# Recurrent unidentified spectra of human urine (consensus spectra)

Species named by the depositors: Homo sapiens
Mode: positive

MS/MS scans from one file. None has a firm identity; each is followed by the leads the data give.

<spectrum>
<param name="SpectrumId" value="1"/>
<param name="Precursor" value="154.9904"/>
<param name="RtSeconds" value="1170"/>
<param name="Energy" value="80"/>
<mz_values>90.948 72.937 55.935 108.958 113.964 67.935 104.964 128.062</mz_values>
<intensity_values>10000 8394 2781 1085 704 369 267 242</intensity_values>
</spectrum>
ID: Reads as inorganic or metal-containing ion. (p = 0.80)

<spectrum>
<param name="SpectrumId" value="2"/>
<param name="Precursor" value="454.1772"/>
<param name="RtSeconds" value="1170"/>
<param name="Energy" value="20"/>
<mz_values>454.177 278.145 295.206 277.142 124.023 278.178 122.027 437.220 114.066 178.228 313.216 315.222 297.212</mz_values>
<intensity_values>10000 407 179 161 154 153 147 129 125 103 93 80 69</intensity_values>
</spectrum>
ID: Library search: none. No formula scored well. Losses from the precursor: C6H8O6 to 278.145. Fragments with one fitting formula: 114.066 C4H8N3O+.

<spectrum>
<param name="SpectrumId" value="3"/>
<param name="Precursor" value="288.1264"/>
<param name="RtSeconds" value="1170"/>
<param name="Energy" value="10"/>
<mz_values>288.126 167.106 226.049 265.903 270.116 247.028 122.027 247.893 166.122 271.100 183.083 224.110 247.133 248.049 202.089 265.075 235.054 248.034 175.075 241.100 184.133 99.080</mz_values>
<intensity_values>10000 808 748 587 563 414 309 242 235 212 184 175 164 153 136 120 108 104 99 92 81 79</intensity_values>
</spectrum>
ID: Ion formula C13H22NO4S+; adduct and structure open. Likely class: Carboxylic acids and derivatives. This scan alone may not settle the call. (p = 0.93).
Peak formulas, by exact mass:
99.080 = C6H11O+
122.027 = C3H8NO2S+
166.122 = C10H16NO+
167.106 = C10H15O2+
175.075 = C11H11O2+
183.083 = C10H15OS+
184.133 = C10H18NO2+
202.089 = C9H16NO2S+ (loss of C4H6O2)
224.110 = C12H18NOS+ (loss of CH2O2 + H2O)
270.116 = C13H20NO3S+ (loss of H2O)
271.100 = C13H19O4S+ (loss of NH3)
288.126 = C13H22NO4S+ precursor

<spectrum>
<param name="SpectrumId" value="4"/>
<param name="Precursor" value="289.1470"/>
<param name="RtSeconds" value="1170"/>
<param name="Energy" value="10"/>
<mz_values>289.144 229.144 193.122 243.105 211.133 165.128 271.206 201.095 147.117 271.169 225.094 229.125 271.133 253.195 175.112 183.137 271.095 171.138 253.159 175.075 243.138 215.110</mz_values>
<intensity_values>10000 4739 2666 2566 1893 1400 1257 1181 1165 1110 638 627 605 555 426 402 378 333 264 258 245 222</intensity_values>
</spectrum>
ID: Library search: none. Ranked ion formulas (unconfirmed): C14H25O4S+ 0.92. If right, neutral C14H24O4S, [M+H]+. Assuming C14H25O4S+: main product ions: 243.105 C12H19O3S+, 229.144 C12H21O4+, 225.094 C12H17O2S+, 215.110 C11H19O2S+, 211.133 C12H19O3+, 201.095 C10H17O2S+, 193.122 C12H17O2+, 183.137 C11H19O2+, 175.112 C12H15O+, 175.075 C11H11O2+, 171.138 C10H19O2+, 165.128 C11H17O+, 147.117 C11H15+. Losses from the precursor: C2H6O to 243.105, C2H4O2 to 229.125.

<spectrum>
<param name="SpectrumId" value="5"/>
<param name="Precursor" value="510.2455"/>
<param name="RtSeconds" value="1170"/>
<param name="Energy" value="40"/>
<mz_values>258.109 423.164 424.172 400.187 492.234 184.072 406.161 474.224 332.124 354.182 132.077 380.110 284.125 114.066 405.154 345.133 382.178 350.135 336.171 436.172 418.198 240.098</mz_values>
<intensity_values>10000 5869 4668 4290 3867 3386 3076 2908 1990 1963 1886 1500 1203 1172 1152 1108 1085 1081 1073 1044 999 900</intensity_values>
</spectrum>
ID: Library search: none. Ranked ion formulas (unconfirmed): C24H36N3O9+ 0.82. If right, neutral C24H35N3O9, [M+H]+. Assuming C24H36N3O9+: peaks explained: 492.234 C24H34N3O8+, 474.224 C24H32N3O7+, 436.172 C20H26N3O8+, 424.172 C19H26N3O8+, 418.198 C21H28N3O6+, 406.161 C19H24N3O7+, 400.187 C21H26N3O5+, 380.110 C16H18N3O8+, 350.135 C16H20N3O6+, 332.124 C16H18N3O5+, 284.125 C12H18N3O5+, 258.109 C10H16N3O5+, 240.098 C10H14N3O4+, 184.072 C7H10N3O3+, 132.077 C4H10N3O2+, 114.066 C4H8N3O+. Losses from the precursor: H2O to 492.234, 2 H2O to 474.224.

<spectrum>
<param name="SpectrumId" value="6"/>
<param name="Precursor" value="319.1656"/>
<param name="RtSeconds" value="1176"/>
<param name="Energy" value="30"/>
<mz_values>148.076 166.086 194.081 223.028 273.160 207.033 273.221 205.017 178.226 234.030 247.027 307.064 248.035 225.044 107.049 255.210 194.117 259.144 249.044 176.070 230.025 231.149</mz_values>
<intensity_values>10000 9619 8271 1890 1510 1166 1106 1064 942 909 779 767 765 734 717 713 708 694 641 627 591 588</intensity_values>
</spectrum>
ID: Ion C17H23N2O4+, likely [M+H]+ of C17H22N2O4; structure open. (p = 0.88).
Peak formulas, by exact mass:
107.049 = C7H7O+
148.076 = C9H10NO+
166.086 = C9H12NO2+
176.070 = C10H10NO2+
194.081 = C10H12NO3+
194.117 = C11H16NO2+
231.149 = C14H19N2O+ (loss of C3H4O3)
259.144 = C15H19N2O2+ (loss of C2H4O2)
273.160 = C16H21N2O2+ (loss of CH2O2)

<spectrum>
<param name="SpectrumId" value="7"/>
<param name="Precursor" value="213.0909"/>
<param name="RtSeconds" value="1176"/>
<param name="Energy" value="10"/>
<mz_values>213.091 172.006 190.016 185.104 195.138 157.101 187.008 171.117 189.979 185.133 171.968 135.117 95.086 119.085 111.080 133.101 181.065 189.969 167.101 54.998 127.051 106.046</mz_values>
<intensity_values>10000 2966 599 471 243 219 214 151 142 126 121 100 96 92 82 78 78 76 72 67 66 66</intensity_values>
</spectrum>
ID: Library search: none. No formula scored well. Fragments with one fitting formula: 157.101 C12H13+.

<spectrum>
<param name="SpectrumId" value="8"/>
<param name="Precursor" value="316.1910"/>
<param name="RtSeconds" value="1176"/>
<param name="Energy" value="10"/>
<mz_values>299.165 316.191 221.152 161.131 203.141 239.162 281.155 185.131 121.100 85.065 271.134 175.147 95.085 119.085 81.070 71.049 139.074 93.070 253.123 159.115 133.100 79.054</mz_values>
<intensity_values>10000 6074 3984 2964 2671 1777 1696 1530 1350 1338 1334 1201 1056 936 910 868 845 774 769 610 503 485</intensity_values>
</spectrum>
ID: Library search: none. No formula scored well. Losses from the precursor: NH3 to 299.165, H2O + NH3 to 281.155, C2H7N to 271.134. Fragments with one fitting formula: 95.085 C7H11+, 85.065 C5H9O+, 81.070 C6H9+, 71.049 C4H7O+.

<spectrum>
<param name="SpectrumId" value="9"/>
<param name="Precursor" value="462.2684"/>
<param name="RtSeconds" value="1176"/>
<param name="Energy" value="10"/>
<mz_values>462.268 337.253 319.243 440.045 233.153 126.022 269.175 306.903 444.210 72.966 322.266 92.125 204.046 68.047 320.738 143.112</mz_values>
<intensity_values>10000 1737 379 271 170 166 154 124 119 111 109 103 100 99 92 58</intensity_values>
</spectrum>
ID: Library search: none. Ranked ion formulas (unconfirmed): C26H40NO4S+ 0.11.

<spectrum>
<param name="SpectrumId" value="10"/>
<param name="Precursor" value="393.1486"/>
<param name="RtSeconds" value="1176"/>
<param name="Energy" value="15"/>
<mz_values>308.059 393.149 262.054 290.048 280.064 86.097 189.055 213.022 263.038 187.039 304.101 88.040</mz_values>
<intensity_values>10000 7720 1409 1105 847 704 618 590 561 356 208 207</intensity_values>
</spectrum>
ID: Ion C19H25N2O5S+, likely [M+H]+ of C19H24N2O5S; structure open. (p = 0.76).
Peak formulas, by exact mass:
86.097 = C5H12N+
189.055 = C11H9O3+
213.022 = C9H9O4S+
262.054 = C13H12NO3S+
263.038 = C13H11O4S+
280.064 = C13H14NO4S+
290.048 = C14H12NO4S+
308.059 = C14H14NO5S+ (loss of C5H11N)
393.149 = C19H25N2O5S+ precursor

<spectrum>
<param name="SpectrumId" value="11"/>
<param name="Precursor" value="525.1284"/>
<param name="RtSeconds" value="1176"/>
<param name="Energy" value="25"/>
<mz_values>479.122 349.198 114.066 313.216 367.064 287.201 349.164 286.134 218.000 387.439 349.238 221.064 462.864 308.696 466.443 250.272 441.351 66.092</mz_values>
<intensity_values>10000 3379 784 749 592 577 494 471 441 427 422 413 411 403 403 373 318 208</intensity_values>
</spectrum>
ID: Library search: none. No formula scored well. Losses from the precursor: CH2O2 to 479.122. Fragments with one fitting formula: 114.066 C4H8N3O+.

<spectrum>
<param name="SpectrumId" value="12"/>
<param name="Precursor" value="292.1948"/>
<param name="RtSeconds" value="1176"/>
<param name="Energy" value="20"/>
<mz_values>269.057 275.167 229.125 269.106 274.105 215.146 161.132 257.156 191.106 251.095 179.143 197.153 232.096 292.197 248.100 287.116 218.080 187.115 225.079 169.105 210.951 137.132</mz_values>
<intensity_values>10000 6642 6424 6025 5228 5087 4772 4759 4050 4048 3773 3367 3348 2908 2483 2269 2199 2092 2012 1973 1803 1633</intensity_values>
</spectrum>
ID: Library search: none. No formula scored well. Losses from the precursor: NH3 to 275.167.

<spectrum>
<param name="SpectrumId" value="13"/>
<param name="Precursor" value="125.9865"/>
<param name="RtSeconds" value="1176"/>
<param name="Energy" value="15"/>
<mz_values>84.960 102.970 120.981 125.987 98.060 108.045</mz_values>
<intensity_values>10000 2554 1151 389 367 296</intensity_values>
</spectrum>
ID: Likely calcium adduct ion: CaC3H4NO2+. (p = 0.65)

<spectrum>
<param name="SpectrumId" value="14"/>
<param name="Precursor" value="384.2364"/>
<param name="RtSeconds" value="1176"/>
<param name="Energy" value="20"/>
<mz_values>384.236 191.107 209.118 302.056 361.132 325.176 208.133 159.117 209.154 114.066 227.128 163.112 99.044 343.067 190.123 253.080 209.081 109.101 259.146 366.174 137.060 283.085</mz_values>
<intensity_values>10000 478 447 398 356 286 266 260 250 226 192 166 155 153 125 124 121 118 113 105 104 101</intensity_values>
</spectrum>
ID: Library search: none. No formula scored well. Fragments with one fitting formula: 163.112 C11H15O+, 159.117 C12H15+, 137.060 C8H9O2+, 114.066 C4H8N3O+, 109.101 C8H13+, 99.044 C5H7O2+.

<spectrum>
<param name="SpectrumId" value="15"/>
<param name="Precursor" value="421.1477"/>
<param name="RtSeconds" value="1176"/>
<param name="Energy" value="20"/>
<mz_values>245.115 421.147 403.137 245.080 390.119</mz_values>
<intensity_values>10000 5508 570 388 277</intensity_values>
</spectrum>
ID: Ion C19H26NaO9+, likely [M+Na]+ of C19H26O9; structure open. (p = 0.75).
Peak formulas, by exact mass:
245.115 = C13H18NaO3+
403.137 = C19H24NaO8+ (loss of H2O)
421.147 = C19H26NaO9+ precursor
